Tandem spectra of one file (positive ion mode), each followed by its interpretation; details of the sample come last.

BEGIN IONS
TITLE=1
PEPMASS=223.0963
93.0693 4 C7H9+
95.0854 4
121.0298 11
135.0444 7 C8H7O2+ (C4H8O2 lost)
135.0777 5
139.0381 34
145.0654 4 C10H9O+ (C2H6O3 lost)
152.0461 6
153.0549 15 C8H9O3+ (C4H6O lost)
163.0760 30 C10H11O2+ (C2H4O2 lost)
181.0855 100 C10H13O3+ (C2H2O lost)
182.0900 8
END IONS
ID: Composition C12H15O4+; not identified further. Likely class: Fatty Acyls. Estimated probability 1.00. Retention 314 s.
Ranked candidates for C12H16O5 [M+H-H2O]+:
CMPF, CCCc1oc(CCC(=O)O)c(C(=O)O)c1C, p=0.30
not listed, p=0.70

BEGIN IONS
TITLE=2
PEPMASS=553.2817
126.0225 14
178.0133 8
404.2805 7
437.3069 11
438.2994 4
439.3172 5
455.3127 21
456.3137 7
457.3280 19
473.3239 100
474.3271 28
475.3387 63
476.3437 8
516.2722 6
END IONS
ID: Ion C27H46NaO8S+, likely [M+Na]+ of C27H46O8S; structure open. Retention 319 s.

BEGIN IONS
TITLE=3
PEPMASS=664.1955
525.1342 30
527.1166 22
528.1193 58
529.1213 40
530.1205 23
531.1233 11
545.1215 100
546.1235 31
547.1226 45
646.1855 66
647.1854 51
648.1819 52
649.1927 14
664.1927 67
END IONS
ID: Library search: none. Tentative formulas, best first: C33H34N3O10S+, score 0.22. Mass differences fit H2O to 646.1855. Retention 295 s.

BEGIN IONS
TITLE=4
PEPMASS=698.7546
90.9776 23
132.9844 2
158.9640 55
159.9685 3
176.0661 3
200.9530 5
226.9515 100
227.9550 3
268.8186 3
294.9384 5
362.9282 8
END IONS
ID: Reads as inorganic or metal-containing ion. Estimated probability 0.80. Retention 683 s.

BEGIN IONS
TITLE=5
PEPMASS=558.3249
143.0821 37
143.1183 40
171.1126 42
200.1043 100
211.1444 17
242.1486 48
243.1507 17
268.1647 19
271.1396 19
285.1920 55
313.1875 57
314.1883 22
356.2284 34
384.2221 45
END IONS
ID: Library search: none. Formula: undetermined. By mass alone: 143.1183 C7H15N2O+, 143.0821 C6H11N2O2+. Retention 223 s.

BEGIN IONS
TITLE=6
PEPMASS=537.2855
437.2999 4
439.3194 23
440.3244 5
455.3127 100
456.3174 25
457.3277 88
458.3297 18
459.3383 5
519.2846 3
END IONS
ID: Composition C27H46NaO7S+; not identified further. This ion alone may not settle the call. Retention 355 s.

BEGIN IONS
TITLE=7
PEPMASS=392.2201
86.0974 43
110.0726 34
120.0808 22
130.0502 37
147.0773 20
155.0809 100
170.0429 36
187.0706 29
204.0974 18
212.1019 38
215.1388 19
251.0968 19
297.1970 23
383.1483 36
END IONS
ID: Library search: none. Formula: undetermined. By mass alone: 130.0502 C5H8NO3+, 120.0808 C8H10N+. Retention 226 s.

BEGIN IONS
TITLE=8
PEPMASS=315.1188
135.0568 18
161.0717 26 C9H9N2O+
162.0787 25 C9H10N2O+•
165.0659 20 C8H9N2O2+
173.0705 18 C10H9N2O+
175.0861 34 C10H11N2O+
193.0970 21 C10H13N2O2+
196.0832 17
205.0614 21 C10H9N2O3+
211.0711 37 C9H11N2O4+
219.0759 42 C11H11N2O3+ (C2H8O4 lost)
239.1029 33 C11H15N2O4+ (C2H4O3 lost)
251.1032 17 C12H15N2O4+ (CH2O2 + H2O lost)
265.0813 100
END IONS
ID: Ion C13H19N2O7+, likely [M+H]+ of C13H18N2O7; structure open. Likely class: Carboxylic acids and derivatives. Estimated probability 0.92. Retention 199 s.

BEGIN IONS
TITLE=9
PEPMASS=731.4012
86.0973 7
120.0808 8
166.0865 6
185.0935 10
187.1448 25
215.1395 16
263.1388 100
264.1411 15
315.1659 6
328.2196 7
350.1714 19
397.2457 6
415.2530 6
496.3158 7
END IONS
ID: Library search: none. Formula: undetermined. By mass alone: 166.0865 C9H12NO2+, 120.0808 C8H10N+. Retention 273 s.

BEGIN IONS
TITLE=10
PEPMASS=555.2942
439.3242 11
455.3147 4
457.3309 81 C27H46NaO4+ (H2O4S lost)
458.3323 20
473.3237 10 C27H46NaO5+ (H2O3S lost)
475.3394 100 C27H48NaO5+ (SO3 lost)
476.3450 29
477.3394 5
538.3737 34
539.3771 6
END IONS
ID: [M+Na]+ of C27H48O8S; a weak lead is 5b-Cyprinol sulfate, CC(CCCC(CO)COS(=O)(=O)O)C1CCC2C3C(O)CC4CC(O)CCC4(C)C3CC(O)C12C or something close to it. Likely class: Steroids and steroid derivatives. Estimated probability 0.51. Retention 300 s.

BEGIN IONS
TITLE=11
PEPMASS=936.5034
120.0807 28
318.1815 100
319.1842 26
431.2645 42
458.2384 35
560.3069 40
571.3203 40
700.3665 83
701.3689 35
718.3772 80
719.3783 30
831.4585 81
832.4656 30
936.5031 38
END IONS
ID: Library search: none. Formula: undetermined. By mass alone: 120.0807 C8H10N+. Retention 252 s.

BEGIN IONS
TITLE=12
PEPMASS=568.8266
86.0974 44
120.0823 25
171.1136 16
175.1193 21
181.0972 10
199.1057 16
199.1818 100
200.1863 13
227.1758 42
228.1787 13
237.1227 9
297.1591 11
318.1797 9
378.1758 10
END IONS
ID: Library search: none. Formula: undetermined. By mass alone: 171.1136 C8H15N2O2+. Retention 269 s.

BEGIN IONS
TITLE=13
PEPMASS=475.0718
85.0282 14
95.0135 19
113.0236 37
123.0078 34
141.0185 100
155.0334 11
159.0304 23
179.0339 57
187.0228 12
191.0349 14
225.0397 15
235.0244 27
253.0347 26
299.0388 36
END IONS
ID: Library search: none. Formula: undetermined. By mass alone: 141.0185 C6H5O4+, 113.0236 C5H5O3+, 85.0282 C4H5O2+. Retention 47 s.

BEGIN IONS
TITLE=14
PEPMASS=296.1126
91.0549 20 C7H7+
103.0544 36 C8H7+
105.0709 37 C8H9+
120.0804 21 C8H10N+
130.0652 44 C9H8N+
132.0809 62 C9H10N+
144.0808 51 C10H10N+
162.0914 73 C10H12NO+
168.0807 18 C12H10N+
186.0914 21 C12H12NO+
190.0871 42 C11H12NO2+
214.0866 82 C13H12NO2+ (CH6O4 lost)
232.0967 34 C13H14NO3+ (CH2O2 + H2O lost)
250.1063 100
END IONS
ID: Ion C14H18NO6+, likely [M+H]+ of C14H17NO6; structure open. Likely class: Carboxylic acids and derivatives. Estimated probability 0.99. Retention 164 s.

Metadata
Organism: Kyphosus hawaiiensis
MS platform: maXis
Preparation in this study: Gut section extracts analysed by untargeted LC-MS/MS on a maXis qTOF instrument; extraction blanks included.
Setting: farmed
Treatment: mixed Sargassum and Gracilaria diet
Material: gut (foregut or midgut)
Title: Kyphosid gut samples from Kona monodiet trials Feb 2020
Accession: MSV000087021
